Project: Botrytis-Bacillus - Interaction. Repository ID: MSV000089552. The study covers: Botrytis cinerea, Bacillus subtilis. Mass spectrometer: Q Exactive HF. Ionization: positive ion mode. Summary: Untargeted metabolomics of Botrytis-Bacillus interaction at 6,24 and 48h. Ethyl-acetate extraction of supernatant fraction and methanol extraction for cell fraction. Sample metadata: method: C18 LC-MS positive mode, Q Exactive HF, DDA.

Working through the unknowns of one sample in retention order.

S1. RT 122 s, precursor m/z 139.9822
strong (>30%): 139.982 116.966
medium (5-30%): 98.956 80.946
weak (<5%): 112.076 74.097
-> Likely inorganic or metal-containing ion.

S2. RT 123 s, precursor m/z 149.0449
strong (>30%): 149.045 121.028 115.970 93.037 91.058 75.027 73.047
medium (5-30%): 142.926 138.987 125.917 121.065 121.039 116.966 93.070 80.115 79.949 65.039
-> No formula scored well. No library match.

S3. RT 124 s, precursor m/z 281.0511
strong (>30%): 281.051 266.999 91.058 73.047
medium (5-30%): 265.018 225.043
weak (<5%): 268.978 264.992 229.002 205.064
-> Likely siloxane background ion.

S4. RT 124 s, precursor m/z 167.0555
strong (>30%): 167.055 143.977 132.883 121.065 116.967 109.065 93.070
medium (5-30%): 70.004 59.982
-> Likely inorganic or metal-containing ion. This scan alone may not settle the call.

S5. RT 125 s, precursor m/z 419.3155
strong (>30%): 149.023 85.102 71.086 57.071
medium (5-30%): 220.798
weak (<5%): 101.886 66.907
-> Likely formula C26H42O4 ([M+H]+, ion C26H43O4+). Likely class: Benzene and substituted derivatives.
Possible structures for C26H42O4 [M+H]+ (probability): Diisononyl phthalate, CC(C)CCCCCCOC(=O)c1ccccc1C(=O)OCCCCCCC(C)C: 0.30; Bis(3,5,5-trimethylhexyl) phthalate, CC(CCOC(=O)c1ccccc1C(=O)OCCC(C)CC(C)(C)C)CC(C)(C)C: 0.05; bis(2,4-dimethylheptyl) benzene-1,2-dicarboxylate, CCCC(C)CC(C)COC(=O)c1ccccc1C(=O)OCC(C)CC(C)CCC: 0.03; something else: 0.62
Annotated peaks: 57.071 C4H9+; 71.086 C5H11+; 85.102 C6H13+; 149.023 C8H5O3+

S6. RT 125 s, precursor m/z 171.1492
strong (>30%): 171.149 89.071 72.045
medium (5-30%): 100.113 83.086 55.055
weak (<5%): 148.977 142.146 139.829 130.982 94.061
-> Likely formula C9H18N2O ([M+H]+, ion C9H19N2O+).
Possible structures for C9H18N2O [M+H]+ (probability): 3-Cyclohexyl-1,1-dimethylurea, CN(C)C(=O)NC1CCCCC1: 0.28; something else: 0.72
Annotated peaks: 55.055 C4H7+; 72.045 C3H6NO+; 83.086 C6H11+; 89.071 C3H9N2O+; 100.113 C6H14N+; 171.149 C9H19N2O+ (precursor)

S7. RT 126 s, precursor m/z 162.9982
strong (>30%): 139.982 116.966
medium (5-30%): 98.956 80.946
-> Likely inorganic or metal-containing ion.

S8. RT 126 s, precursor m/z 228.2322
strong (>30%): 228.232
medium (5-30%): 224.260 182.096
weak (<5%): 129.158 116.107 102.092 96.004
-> Tentative composition C14H30NO+. This scan alone may not settle the call.
